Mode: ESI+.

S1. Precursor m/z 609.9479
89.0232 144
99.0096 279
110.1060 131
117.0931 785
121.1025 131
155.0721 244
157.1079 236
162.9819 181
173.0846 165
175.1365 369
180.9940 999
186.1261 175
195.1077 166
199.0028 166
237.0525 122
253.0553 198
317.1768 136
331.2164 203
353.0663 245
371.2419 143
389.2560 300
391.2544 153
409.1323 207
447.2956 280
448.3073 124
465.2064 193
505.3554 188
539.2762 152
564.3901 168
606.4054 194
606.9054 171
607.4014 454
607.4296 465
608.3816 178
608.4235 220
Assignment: Low-mass fragments fit 121.1025 C9H13+, 99.0096 C4H3O3+, 89.0232 C3H5O3+. Retention time: 8.4 min.

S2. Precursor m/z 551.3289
133.0901 17
177.0596 16
235.1324 11 C14H19O3+
327.2070 12
338.1145 15
421.1935 11 C25H26FN2O3+
449.2591 91
450.2664 26
451.2748 59
452.2818 19
477.2532 109 C29H34FN2O3+ (C4H10O lost)
478.2586 39
495.2633 68 C29H36FN2O4+ (C4H8 lost)
496.2709 18
537.4426 13
548.3742 15
549.2622 12
549.3123 63
549.3799 43
549.4347 22
551.3300 999 precursor
Assignment: Ion C33H44FN2O4+, likely [M+H]+ of C33H43FN2O4; structure open. This scan alone may not settle the call. Retention time: 8.5 min.
Chance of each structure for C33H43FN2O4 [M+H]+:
  27% Cc1nc2c(cc(C3CCC(C)(C)CC3)n2C)c(-c2cc(F)c3c(c2C)CCCO3)c1C(OC(C)(C)C)C(=O)O
  73% none of these

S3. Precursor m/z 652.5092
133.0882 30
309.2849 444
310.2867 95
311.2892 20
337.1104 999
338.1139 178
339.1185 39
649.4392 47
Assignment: Ion formula C34H70NO10+; adduct and structure open. Retention time: 8.5 min.

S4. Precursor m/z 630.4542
81.0325 140
87.0465 157
99.0814 250 C6H11O+
101.0989 87
115.0759 249 C6H11O2+
117.0937 999
118.0953 76
121.1016 77 C9H13+
157.1063 225
157.1248 155 C9H17O2+
175.1360 830
186.1244 97
233.1800 352
255.1628 186
265.0016 108
291.2162 103 C15H31O5+
313.1996 255
331.2173 259
371.2466 130 C18H36NaO6+
389.2548 495
390.2592 94
429.2857 123 C21H42NaO7+
445.2910 108
447.3007 636
448.3066 99
505.3417 354
506.3474 155
545.3723 160 C27H54NaO9+ (C5H11N lost)
563.3845 364
564.3826 128
603.4116 93
621.4284 280
622.4260 99
627.4261 213
628.4566 129
630.4497 166
Assignment: Best ion formula, uncertain: C32H65NNaO9+. Another ion of the same compound would help confirm this. Retention time: 8.6 min.

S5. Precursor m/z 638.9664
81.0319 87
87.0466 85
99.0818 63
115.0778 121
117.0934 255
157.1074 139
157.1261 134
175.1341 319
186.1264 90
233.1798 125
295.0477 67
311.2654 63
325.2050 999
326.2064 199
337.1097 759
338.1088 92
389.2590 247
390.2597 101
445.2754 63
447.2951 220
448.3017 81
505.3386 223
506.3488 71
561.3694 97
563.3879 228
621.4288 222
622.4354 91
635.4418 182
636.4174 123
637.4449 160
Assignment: Low-mass fragments fit 117.0934 C6H13O2+, 115.0778 C6H11O2+. Retention time: 8.7 min.

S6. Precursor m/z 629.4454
87.0450 52 C4H7O2+
97.0668 186 C6H9O+
99.0820 87 C6H11O+
101.0621 49 C5H9O2+
115.0775 999 C6H11O2+
116.0794 69
133.0880 73
149.0599 65
156.1026 50
157.1233 73 C9H17O2+
173.1176 108 C9H17O3+
175.1351 54 C9H19O3+
185.1180 113
253.1433 65
267.0171 124
299.1998 52
311.1889 203 C17H27O5+
313.0302 57
325.2046 137 C18H29O5+
329.2014 121 C17H29O6+
369.2257 55
379.3444 56
381.3607 50
387.2417 268
439.3619 57
445.2851 211
446.2904 53
447.2961 105
503.3290 135
561.3666 75
563.3847 68
621.4265 50
626.4304 72
626.9326 79
627.4489 226
629.4526 185
Assignment: Best ion formula, uncertain: C36H62NaO7+. This scan alone may not settle the call. Retention time: 8.7 min.

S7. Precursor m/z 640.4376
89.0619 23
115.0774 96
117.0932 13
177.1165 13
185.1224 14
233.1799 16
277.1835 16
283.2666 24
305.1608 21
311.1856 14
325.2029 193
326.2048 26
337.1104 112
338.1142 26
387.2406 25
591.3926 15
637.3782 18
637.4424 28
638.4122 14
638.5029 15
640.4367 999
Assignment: Low-mass fragments fit 89.0619 C4H9O2+. Formula candidates: C42H58NO4+ (score 0.12, explains 81%). Retention time: 8.7 min.

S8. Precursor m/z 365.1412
81.0716 88 C6H9+
91.0560 59 C7H7+
93.0725 69
95.0876 80 C7H11+
105.0720 93 C8H9+
107.0867 96 C8H11+
109.1033 147 C8H13+
117.0707 98 C9H9+
119.0881 71 C9H11+
121.1033 73 C9H13+
131.0882 89 C10H11+
132.0910 37
133.1033 196 C10H13+
135.1198 50
143.0875 74 C11H11+
144.0951 73
145.1035 388 C11H13+
147.1202 185
149.0244 45 C8H5O3+
149.1325 54
157.1046 68
159.1197 443 C12H15+
160.1211 62
161.1348 132
163.1505 64
173.1358 115
175.1506 43
185.1356 46 C14H17+
189.1694 39
199.1494 71
201.1683 35
213.1649 79
241.1971 54
243.1064 51
273.2632 45
365.1413 999 precursor
Assignment: Best ion formula, uncertain: C22H21O5+. Retention time: 8.8 min.

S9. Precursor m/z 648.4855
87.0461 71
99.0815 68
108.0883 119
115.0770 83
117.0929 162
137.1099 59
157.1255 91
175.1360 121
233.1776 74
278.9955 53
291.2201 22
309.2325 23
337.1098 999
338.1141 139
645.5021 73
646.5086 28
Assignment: Low-mass fragments fit 137.1099 C8H13N2+, 87.0461 C4H7O2+. Retention time: 8.8 min.

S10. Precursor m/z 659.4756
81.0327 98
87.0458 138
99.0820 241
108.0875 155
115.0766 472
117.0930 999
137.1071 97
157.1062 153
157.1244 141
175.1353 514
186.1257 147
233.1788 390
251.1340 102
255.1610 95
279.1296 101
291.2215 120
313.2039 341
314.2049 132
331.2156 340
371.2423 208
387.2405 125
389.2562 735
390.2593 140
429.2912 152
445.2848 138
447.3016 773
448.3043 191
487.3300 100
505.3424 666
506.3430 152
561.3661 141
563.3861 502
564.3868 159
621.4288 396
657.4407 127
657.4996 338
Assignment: Low-mass fragments fit 87.0458 C4H7O2+. Formula candidates: C36H67O10+ (score 0.26, explains 83%). Retention time: 8.9 min.

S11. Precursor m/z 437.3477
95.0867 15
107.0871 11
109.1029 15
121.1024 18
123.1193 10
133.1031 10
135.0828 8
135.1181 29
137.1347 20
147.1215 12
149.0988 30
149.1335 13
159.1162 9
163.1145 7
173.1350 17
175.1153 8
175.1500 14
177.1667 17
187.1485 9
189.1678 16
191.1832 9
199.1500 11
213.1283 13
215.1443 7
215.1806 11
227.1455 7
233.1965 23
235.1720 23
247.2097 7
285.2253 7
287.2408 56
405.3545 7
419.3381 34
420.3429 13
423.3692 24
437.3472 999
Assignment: Mass differences fit H2O to 419.3381. Low-mass fragments fit 137.1347 C10H17+, 123.1193 C9H15+, 121.1024 C9H13+, 109.1029 C8H13+, 107.0871 C8H11+, 95.0867 C7H11+. Formula candidates: C24H45N4O3+ (score 0.33, explains 82%). Retention time: 8.9 min.

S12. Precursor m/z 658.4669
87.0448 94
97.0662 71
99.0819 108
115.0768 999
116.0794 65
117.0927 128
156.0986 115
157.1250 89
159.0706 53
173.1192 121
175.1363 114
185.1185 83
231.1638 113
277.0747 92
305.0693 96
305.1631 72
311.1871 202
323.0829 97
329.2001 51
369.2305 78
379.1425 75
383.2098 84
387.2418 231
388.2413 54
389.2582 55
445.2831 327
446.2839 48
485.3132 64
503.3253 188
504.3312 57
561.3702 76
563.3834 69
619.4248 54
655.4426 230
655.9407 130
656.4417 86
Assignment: Low-mass fragments fit 157.1250 C9H17O2+, 87.0448 C4H7O2+. Formula candidates: C39H64NO7+ (score 0.32, explains 87%). Retention time: 8.9 min.

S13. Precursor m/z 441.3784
95.0878 22 C7H11+
107.0868 21 C8H11+
109.1027 28 C8H13+
119.0869 14 C9H11+
121.1031 22 C9H13+
123.1186 23 C9H15+
133.1036 22 C10H13+
135.0822 20 C9H11O+
135.1184 46 C10H15+
137.1340 26 C10H17+
147.1189 18 C11H15+
149.0981 61 C10H13O+
149.1353 26
159.1193 12 C12H15+
161.1342 22 C12H17+
163.1511 14
175.1499 21 C13H19+
177.1657 31 C13H21+
187.1498 14 C14H19+
189.1667 40 C14H21+
191.1827 29 C14H23+
207.1781 11
215.1828 17 C16H23+
217.1622 11 C15H21O+
233.1925 35 C16H25O+
234.1957 11
235.1724 44 C15H23O2+
261.2220 12 C18H29O+
269.2299 13 C20H29+
287.2411 116 C20H31O+
288.2444 20
405.3580 13 C30H45+ (2 H2O lost)
423.3687 29 C30H47O+ (H2O lost)
424.3697 12
438.3494 20
441.3784 999 precursor
Assignment: [M+H]+ of C30H48O2, probably 11-oxo-alpha-amyrin, CC1CCC2(C)CCC3(C)C(=CC(=O)C4C5(C)CCC(O)C(C)(C)C5CCC43C)C2C1C. Retention time: 8.9 min.
Chance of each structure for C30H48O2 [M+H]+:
  73% 11-oxo-alpha-amyrin, CC1CCC2(C)CCC3(C)C(=CC(=O)C4C5(C)CCC(O)C(C)(C)C5CCC43C)C2C1C
  16% 11-oxo-beta-amyrin, CC1(C)CCC2(C)CCC3(C)C(=CC(=O)C4C5(C)CCC(O)C(C)(C)C5CCC43C)C2C1
  11% none of these

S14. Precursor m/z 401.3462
93.0713 47 C7H9+
95.0860 86 C7H11+
105.0728 46
109.1020 88 C8H13+
121.1038 56 C9H13+
123.1183 62 C9H15+
133.1015 51 C10H13+
135.1217 133
145.1037 131 C11H13+
147.1177 57 C11H15+
149.1341 73 C11H17+
157.1043 139
159.1193 207 C12H15+
161.1005 54
171.1154 45
173.1358 64
175.1141 219 C12H15O+
189.1298 59 C13H17O+
191.1915 52
197.1331 49 C15H17+
201.1688 48
219.2156 52
225.1672 59
243.1782 50 C17H23O+
253.1982 77
291.2708 462 C20H35O+
292.2811 125
365.3281 121
383.3346 223 C27H43O+ (H2O lost)
384.3335 79
385.3399 62
399.3141 206
401.3465 999 precursor
Assignment: Ion C27H45O2+, likely [M+H]+ of C27H44O2; structure open. This scan alone may not settle the call. Retention time: 9.0 min.
Chance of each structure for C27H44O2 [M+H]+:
  30% 7-Oxocholesterol, CC(C)CCCC(C)C1CCC2C3C(=O)C=C4CC(O)CCC4(C)C3CCC12C
  7% CC(C)CCCC(C)C1CCC2C3C(=O)C=C4CCCC(O)C4(C)C3CCC12C
  7% CC(C)CCCC(C)C1CCC2C3C(C=O)=C4CC(O)CCC4(C)C3CCC12C
  3% CC(C)CCCC(C)C1CCC2C3CC=C4CC(O)CC(=O)C4(C)C3CCC12C
  3% CC(C)CCCC(C)C1CCC2C3CC(=O)C4=CC(O)CCC4(C)C3CCC12C (in silico)
  50% none of these

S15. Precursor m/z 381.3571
81.0717 300 C6H9+
91.0559 207 C7H7+
93.0706 152 C7H9+
95.0878 480 C7H11+
97.1029 172 C7H13+
105.0710 431 C8H9+
107.0864 190 C8H11+
109.1032 269 C8H13+
117.0715 154 C9H9+
119.0876 223 C9H11+
121.1033 230 C9H13+
123.1184 165 C9H15+
131.0879 533 C10H11+
133.1031 621 C10H13+
135.1190 187 C10H15+
137.1331 170 C10H17+
145.1034 976 C11H13+
146.1071 140
147.1181 616 C11H15+
148.1217 140
149.1358 142
157.1030 272 C12H13+
159.1187 999 C12H15+
160.1239 148
161.1346 202 C12H17+
171.1199 135
173.1351 250 C13H17+
175.1517 139
185.1339 209 C14H17+
187.1521 113
199.1517 230 C15H19+
213.1671 220 C16H21+
241.1981 181 C18H25+
255.2150 139 C19H27+
261.2604 141 C19H33+
381.3554 717 precursor
Assignment: Ion C28H45+, likely [M+H-2H2O]+ of C28H48O2; structure open. Retention time: 9.0 min.

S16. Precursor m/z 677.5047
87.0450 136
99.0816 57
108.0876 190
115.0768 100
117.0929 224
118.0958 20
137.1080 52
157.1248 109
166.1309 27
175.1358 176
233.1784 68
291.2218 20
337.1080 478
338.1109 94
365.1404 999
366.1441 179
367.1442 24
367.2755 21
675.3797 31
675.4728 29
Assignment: Best ion formula, uncertain: C37H70N2NaO7+. This scan alone may not settle the call. Retention time: 9.0 min.

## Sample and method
Organism: Homo sapiens
Acquired on: maXis
Preparation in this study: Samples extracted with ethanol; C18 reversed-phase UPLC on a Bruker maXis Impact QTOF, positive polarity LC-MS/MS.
Method: C18 RP-UPLC maXis Impact positive mode
Clinical group: healthy late preterm infant
Material: oral cavity swab
MassIVE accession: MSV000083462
